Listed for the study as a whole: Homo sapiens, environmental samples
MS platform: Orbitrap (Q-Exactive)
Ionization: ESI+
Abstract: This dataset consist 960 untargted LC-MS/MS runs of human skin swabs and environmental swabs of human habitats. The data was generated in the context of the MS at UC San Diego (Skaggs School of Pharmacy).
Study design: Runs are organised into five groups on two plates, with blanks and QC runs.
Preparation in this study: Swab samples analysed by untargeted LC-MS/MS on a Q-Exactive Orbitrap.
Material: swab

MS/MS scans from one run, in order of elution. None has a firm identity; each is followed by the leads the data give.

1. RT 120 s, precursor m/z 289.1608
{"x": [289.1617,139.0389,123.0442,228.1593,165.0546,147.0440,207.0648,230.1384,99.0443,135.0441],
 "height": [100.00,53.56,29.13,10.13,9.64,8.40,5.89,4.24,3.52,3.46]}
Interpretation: No confident match or formula.

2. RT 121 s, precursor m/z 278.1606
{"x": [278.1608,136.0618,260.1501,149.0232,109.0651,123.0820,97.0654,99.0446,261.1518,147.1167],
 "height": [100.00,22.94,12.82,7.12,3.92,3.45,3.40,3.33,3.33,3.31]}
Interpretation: Neutral losses: H2O to 260.1501. Fragments with one fitting formula: 136.0618 C5H6N5+, 99.0446 C5H7O2+, 97.0654 C6H9O+. Possible markers: 136.0618 (protonated adenine).

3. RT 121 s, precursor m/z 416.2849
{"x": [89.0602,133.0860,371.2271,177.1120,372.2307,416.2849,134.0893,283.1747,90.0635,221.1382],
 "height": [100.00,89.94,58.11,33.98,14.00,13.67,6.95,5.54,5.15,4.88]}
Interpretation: C18H42NO9+; most likely C18H38O9 as [M+NH4]+. No structure assigned. Class: Organooxygen compounds.
Peak formulas, by exact mass: 416.2849 C18H42NO9+ precursor | 371.2271 C16H35O9+ (loss of C2H7N) | 283.1747 C12H27O7+ | 221.1382 C10H21O5+ | 177.1120 C8H17O4+ | 133.0860 C6H13O3+ | 89.0602 C4H9O2+
Ranked candidates for C18H38O9 [M+NH4]+: 3,6,9,12,15,18,21,24-octaoxahexacosan-1-ol, CCOCCOCCOCCOCCOCCOCCOCCOCCO 41% | none of these 59%

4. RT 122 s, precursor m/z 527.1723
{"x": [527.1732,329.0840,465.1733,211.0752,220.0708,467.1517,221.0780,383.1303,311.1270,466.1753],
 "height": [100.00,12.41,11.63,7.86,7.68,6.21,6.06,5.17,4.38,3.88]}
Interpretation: C22H32NaO13+; most likely C22H32O13 as [M+Na]+. No structure assigned. Class: Saccharolipids. This scan alone may not settle the call.
Peak formulas, by exact mass: 527.1732 C22H32NaO13+ precursor | 467.1517 C20H28NaO11+ (loss of C2H4O2) | 465.1733 C21H30NaO10+ (loss of CH2O3) | 383.1303 C16H24NaO9+ | 329.0840 C12H18NaO9+ | 221.0780 C10H14NaO4+ | 220.0708 C10H13NaO4+• | 211.0752 C14H11O2+
Ranked candidates for C22H32O13 [M+Na]+: COc1cc(CCO)cc(OC)c1OC1OC(COC(=O)CC(C)(O)CC(=O)O)C(O)C(O)C1O (in silico) 8% | COc1cc(CC(O)CO)ccc1OC1OC(COC(=O)CC(C)(O)CC(=O)O)C(O)C(O)C1O (in silico) 3% | none of these 89%

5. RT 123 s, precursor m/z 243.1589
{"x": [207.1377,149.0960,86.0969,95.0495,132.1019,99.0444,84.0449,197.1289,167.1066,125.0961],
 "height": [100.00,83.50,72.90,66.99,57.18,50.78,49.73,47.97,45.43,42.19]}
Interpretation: Neutral losses: 2 H2O to 207.1377. Fragments with one fitting formula: 99.0444 C5H7O2+, 95.0495 C6H7O+, 86.0969 C5H12N+. Possible markers: 86.0969 (leucine or isoleucine immonium).

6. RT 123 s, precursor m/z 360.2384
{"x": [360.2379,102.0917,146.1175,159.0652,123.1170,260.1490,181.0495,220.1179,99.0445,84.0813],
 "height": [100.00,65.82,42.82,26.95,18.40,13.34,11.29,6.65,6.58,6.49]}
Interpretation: C18H34NO6+; most likely C18H33NO6 as [M+H]+. No structure assigned. This scan alone may not settle the call.
Peak formulas, by exact mass: 360.2379 C18H34NO6+ precursor | 260.1490 C12H22NO5+ | 220.1179 C9H18NO5+ | 181.0495 C9H9O4+ | 159.0652 C7H11O4+ | 146.1175 C7H16NO2+ | 123.1170 C9H15+ | 102.0917 C5H12NO+ | 99.0445 C5H7O2+ | 84.0813 C5H10N+

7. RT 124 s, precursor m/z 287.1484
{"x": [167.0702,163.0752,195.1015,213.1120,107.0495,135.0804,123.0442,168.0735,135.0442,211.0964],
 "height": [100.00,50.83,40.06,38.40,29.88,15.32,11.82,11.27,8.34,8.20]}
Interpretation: C14H23O6+; most likely C14H22O6 as [M+H]+. No structure assigned.
Peak formulas, by exact mass: 213.1120 C11H17O4+ (loss of C3H6O2) | 211.0964 C11H15O4+ (loss of C3H8O2) | 195.1015 C11H15O3+ (loss of C3H8O3) | 167.0702 C9H11O3+ | 135.0442 C8H7O2+ | 123.0442 C7H7O2+ | 107.0495 C7H7O+
Ranked candidates for C14H22O6 [M+H]+: COc1cc(CCCO)cc(OC)c1OC(CO)CO 14% | none of these 86%

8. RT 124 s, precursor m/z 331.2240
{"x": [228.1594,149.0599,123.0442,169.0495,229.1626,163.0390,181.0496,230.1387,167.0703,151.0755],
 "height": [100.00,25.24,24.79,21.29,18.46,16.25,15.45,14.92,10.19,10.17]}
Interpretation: Fragments with one fitting formula: 123.0442 C7H7O2+.

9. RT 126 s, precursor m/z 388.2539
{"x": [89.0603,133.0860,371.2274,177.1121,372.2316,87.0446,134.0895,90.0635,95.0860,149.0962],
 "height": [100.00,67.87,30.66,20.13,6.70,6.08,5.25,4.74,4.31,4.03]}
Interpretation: Likely Octaethylene glycol, OCCOCCOCCOCCOCCOCCOCCOCCO (C16H34O9, [M+NH4]+).
Peak formulas, by exact mass: 371.2274 C16H35O9+ (loss of NH3) | 177.1121 C8H17O4+ (piece *CCOCCOCCOCCO) | 149.0962 C10H13O+ | 133.0860 C6H13O3+ (piece *CCOCCOCCO) | 95.0860 C7H11+ | 89.0603 C4H9O2+ (piece *CCOCCO) | 87.0446 C4H7O2+
Ranked candidates for C16H34O9 [M+NH4]+: Octaethylene glycol, OCCOCCOCCOCCOCCOCCOCCOCCO 88% | none of these 12%

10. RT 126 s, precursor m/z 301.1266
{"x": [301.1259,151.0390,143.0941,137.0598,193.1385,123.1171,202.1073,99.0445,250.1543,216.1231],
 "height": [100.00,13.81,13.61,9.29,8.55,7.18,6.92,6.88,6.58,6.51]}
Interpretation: Fragments with one fitting formula: 123.1171 C9H15+, 99.0445 C5H7O2+.

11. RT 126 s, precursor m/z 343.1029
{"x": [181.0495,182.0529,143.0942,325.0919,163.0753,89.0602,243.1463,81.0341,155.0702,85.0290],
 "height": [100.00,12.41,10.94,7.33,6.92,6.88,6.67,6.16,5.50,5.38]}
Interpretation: Tentatively COc1cc(C(=O)OCC2OC(O)C(O)C(O)C2O)cc(OC)c1O or a related isomer (C15H20O10, [M+H-H2O]+).
Peak formulas, by exact mass: 325.0919 C15H17O8+ (loss of H2O) | 181.0495 C9H9O4+ | 163.0753 C10H11O2+ | 155.0702 C8H11O3+ | 89.0602 C4H9O2+ | 85.0290 C4H5O2+ | 81.0341 C5H5O+
Ranked candidates: COc1cc(C(=O)OCC2OC(O)C(O)C(O)C2O)cc(OC)c1O as [M+H-H2O]+ 41% | COc1cc2cc(OC)c1OC1OC(COC2=O)C(O)C(O)C1O as [M+H]+ 4% | COc1cc(C(=O)OC2C(O)OC(CO)C(O)C2O)cc(OC)c1O as [M+H-H2O]+ 4% | COc1cc(C(=O)OCC(O)C(O)C(O)C(O)C=O)cc(OC)c1O as [M+H-H2O]+ (in silico) 3% | none of these 48%

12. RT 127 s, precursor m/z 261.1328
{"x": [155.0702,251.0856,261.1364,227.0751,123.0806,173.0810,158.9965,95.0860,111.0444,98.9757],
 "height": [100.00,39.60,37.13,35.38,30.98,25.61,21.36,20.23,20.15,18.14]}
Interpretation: Ion formula probably C12H21O6+. This scan alone may not settle the call.
Peak formulas, by exact mass: 261.1364 C12H21O6+ precursor | 173.0810 C8H13O4+ (loss of C4H8O2) | 155.0702 C8H11O3+ | 111.0444 C6H7O2+ | 95.0860 C7H11+

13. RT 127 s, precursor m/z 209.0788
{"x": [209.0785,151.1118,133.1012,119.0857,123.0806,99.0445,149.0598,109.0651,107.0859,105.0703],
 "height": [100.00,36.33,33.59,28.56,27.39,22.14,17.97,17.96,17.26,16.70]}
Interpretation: C9H14NaO4+; most likely C9H14O4 as [M+Na]+. No structure assigned. This ion alone may not settle the call.
Peak formulas, by exact mass: 209.0785 C9H14NaO4+ precursor | 149.0598 C9H9O2+ (loss of H5NaO2) | 109.0651 C7H9O+ | 107.0859 C8H11+ | 105.0703 C8H9+ | 99.0445 C5H7O2+

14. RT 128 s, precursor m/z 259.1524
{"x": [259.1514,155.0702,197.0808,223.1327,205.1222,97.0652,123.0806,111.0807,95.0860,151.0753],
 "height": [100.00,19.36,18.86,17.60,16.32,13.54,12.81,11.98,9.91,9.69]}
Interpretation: Ion formula probably C11H24NaO5+. This ion alone may not settle the call.

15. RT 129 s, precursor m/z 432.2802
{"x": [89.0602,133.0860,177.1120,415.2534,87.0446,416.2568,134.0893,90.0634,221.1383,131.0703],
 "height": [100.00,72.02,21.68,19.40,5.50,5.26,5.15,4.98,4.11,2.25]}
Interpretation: Likely Nonaethylene glycol, OCCOCCOCCOCCOCCOCCOCCOCCOCCO (C18H38O10, [M+NH4]+). Class: Organooxygen compounds.
Peak formulas, by exact mass: 415.2534 C18H39O10+ (loss of NH3) | 221.1383 C10H21O5+ (piece *CCOCCOCCOCCOCCO) | 177.1120 C8H17O4+ (piece *CCOCCOCCOCCO) | 133.0860 C6H13O3+ (piece *CCOCCOCCO) | 89.0602 C4H9O2+ (piece *CCOCCO) | 87.0446 C4H7O2+
Ranked candidates for C18H38O10 [M+NH4]+: Nonaethylene glycol, OCCOCCOCCOCCOCCOCCOCCOCCOCCO 88% | none of these 12%

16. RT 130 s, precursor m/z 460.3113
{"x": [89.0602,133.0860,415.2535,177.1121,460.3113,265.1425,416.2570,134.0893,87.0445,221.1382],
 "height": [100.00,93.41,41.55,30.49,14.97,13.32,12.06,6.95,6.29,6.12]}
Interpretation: [M+NH4]+ of C20H42O10; best candidate, uncertain: PEG-10EO, CCOCCOCCOCCOCCOCCOCCOCCOCCOCCO. Class: Organooxygen compounds.
Peak formulas, by exact mass: 460.3113 C20H46NO10+ precursor | 415.2535 C18H39O10+ (loss of C2H7N) | 221.1382 C10H21O5+ | 177.1121 C8H17O4+ | 133.0860 C6H13O3+ | 89.0602 C4H9O2+ | 87.0445 C4H7O2+
Ranked candidates for C20H42O10 [M+NH4]+: PEG-10EO, CCOCCOCCOCCOCCOCCOCCOCCOCCOCCO 55% | none of these 45%

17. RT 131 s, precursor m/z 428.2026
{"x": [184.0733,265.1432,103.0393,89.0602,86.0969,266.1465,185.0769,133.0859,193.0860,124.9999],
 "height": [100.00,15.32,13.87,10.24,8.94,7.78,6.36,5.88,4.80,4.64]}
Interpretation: Tentatively the lipid LPC 9:1;O2 (C17H34NO9P, [M+H]+).
Peak formulas, by exact mass: 265.1432 C15H21O4+ | 193.0860 C11H13O3+ | 184.0733 C5H15NO4P+ | 133.0859 C6H13O3+ | 124.9999 C2H6O4P+ | 103.0393 C4H7O3+ | 89.0602 C4H9O2+ | 86.0969 C5H12N+

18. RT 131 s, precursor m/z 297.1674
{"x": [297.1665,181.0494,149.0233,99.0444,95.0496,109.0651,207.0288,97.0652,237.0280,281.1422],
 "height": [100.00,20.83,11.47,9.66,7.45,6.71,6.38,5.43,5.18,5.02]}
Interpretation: Ion formula probably C14H26NaO5+.

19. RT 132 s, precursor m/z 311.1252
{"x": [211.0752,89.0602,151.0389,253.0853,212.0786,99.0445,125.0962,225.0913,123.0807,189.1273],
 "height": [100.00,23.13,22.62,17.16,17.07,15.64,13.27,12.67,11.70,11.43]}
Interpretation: Fragments with one fitting formula: 99.0445 C5H7O2+, 89.0602 C4H9O2+. Possible markers: 89.0602 (polyethylene glycol unit).

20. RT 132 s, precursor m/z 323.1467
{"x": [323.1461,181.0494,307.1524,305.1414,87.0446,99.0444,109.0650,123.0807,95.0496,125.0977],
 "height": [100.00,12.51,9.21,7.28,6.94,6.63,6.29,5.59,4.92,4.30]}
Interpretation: Ion formula C15H24NaO6+; adduct and structure open. This scan alone may not settle the call.
Peak formulas, by exact mass: 323.1461 C15H24NaO6+ precursor | 181.0494 C9H9O4+ | 109.0650 C7H9O+ | 99.0444 C5H7O2+ | 95.0496 C6H7O+ | 87.0446 C4H7O2+

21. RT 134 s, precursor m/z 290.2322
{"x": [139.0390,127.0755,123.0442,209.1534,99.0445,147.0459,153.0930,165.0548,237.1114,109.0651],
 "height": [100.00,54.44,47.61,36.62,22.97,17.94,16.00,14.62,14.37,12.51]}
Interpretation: Ion formula probably C15H32NO4+. This scan alone may not settle the call.
Peak formulas, by exact mass: 209.1534 C13H21O2+ (loss of C2H11NO2) | 127.0755 C7H11O2+ | 123.0442 C7H7O2+ | 109.0651 C7H9O+ | 99.0445 C5H7O2+

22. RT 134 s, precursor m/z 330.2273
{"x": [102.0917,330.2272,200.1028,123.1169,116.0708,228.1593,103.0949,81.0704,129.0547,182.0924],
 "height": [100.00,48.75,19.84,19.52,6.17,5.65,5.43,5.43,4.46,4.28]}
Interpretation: C17H32NO5+; most likely C17H31NO5 as [M+H]+. No structure assigned. Class: Fatty Acyls.
Peak formulas, by exact mass: 330.2272 C17H32NO5+ precursor | 228.1593 C12H22NO3+ | 129.0547 C6H9O3+ | 123.1169 C9H15+ | 116.0708 C5H10NO2+ | 102.0917 C5H12NO+ | 81.0704 C6H9+
Ranked candidates for C17H31NO5 [M+H]+: CCOC(=O)CCC(=O)OC1CC(C)(C)N(CCO)C(C)(C)C1 (in silico) 20% | CCOC(=O)CCC(=O)OC(C)N1C(C)(C)CC(O)CC1(C)C 3% | none of these 77%

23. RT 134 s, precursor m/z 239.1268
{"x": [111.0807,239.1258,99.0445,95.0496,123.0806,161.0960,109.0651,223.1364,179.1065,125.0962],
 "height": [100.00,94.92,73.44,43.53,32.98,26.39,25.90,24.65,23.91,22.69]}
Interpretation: Ranked ion formulas (unconfirmed): C13H19O4+ (87% of fragment height). The first would be C13H18O4 as [M+H]+. Under C13H19O4+: assigned ions: 179.1065 C11H15O2+, 161.0960 C11H13O+, 111.0807 C7H11O+, 109.0651 C7H9O+, 99.0445 C5H7O2+, 95.0496 C6H7O+. Neutral losses: C2H4O2 to 179.1065.

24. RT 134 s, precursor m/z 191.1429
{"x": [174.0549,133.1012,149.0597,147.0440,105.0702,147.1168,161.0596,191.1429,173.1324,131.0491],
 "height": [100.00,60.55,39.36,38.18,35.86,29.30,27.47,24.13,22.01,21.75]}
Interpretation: Ion formula C13H19O+; adduct and structure open.
Peak formulas, by exact mass: 191.1429 C13H19O+ precursor | 173.1324 C13H17+ (loss of H2O) | 147.1168 C11H15+ (loss of C2H4O) | 133.1012 C10H13+ (loss of C3H6O) | 105.0702 C8H9+ (loss of C5H10O)

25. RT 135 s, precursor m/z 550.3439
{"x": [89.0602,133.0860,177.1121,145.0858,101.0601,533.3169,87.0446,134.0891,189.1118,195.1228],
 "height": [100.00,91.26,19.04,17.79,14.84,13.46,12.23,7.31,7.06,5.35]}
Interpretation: Tentatively OCCOCCOCCOCC(COCCOCCO)(COCCOCCO)COCCOCCO or a related isomer (C23H48O13, [M+NH4]+).
Peak formulas, by exact mass: 533.3169 C23H49O13+ (loss of NH3) | 195.1228 C8H19O5+ | 189.1118 C9H17O4+ | 177.1121 C8H17O4+ | 145.0858 C7H13O3+ | 133.0860 C6H13O3+ | 101.0601 C5H9O2+ | 89.0602 C4H9O2+ | 87.0446 C4H7O2+

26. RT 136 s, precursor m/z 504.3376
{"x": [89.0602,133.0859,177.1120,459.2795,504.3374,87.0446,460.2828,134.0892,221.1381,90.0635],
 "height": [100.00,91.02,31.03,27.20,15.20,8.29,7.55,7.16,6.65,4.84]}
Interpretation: [M+NH4]+ of C22H46O11; best candidate, uncertain: CCOCCOCCOCCOCCOCCOCCOCCOCCOCCOCCO. Class: Organooxygen compounds.
Peak formulas, by exact mass: 504.3374 C22H50NO11+ precursor | 459.2795 C20H43O11+ (loss of C2H7N) | 221.1381 C10H21O5+ | 177.1120 C8H17O4+ | 133.0859 C6H13O3+ | 89.0602 C4H9O2+ | 87.0446 C4H7O2+
Ranked candidates for C22H46O11 [M+NH4]+: CCOCCOCCOCCOCCOCCOCCOCCOCCOCCOCCO 64% | OCCOCCOCCOCCOCCCCOCCOCCOCCOCCOCCO 3% | none of these 33%

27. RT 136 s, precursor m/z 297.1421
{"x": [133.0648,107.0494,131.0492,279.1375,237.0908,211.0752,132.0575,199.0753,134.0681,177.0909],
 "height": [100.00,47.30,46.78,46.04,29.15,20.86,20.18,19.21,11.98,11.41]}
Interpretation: Unknown.

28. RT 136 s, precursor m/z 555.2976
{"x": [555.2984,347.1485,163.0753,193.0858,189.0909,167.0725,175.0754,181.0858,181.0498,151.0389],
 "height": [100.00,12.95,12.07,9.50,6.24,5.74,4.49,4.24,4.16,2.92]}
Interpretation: Ion formula C23H48NaO13+; adduct and structure open. This ion alone may not settle the call.
Peak formulas, by exact mass: 555.2984 C23H48NaO13+ precursor | 193.0858 C11H13O3+ | 189.0909 C12H13O2+ | 181.0858 C10H13O3+ | 181.0498 C9H9O4+ | 175.0754 C11H11O2+ | 163.0753 C10H11O2+ | 151.0389 C8H7O3+

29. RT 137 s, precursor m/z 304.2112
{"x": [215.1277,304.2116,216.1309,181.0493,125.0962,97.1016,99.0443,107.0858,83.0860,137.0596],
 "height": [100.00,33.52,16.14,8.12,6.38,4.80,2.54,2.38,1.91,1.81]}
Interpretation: C15H30NO5+; most likely C15H30NO5 as [M]+. No structure assigned.
Peak formulas, by exact mass: 304.2116 C15H30NO5+ precursor | 215.1277 C11H19O4+ (loss of C4H11NO) | 97.1016 C7H13+
Ranked candidates for C15H30NO5 [M]+: C[N+](C)(CCO)CCOC(=O)CCCCCCCC(=O)O (in silico) 18% | none of these 82%

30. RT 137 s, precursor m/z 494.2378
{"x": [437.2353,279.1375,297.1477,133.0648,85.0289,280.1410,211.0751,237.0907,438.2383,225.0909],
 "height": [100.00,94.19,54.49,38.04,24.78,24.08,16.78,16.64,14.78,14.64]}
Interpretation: C25H36NO9+; most likely C25H32O9 as [M+NH4]+. No structure assigned.
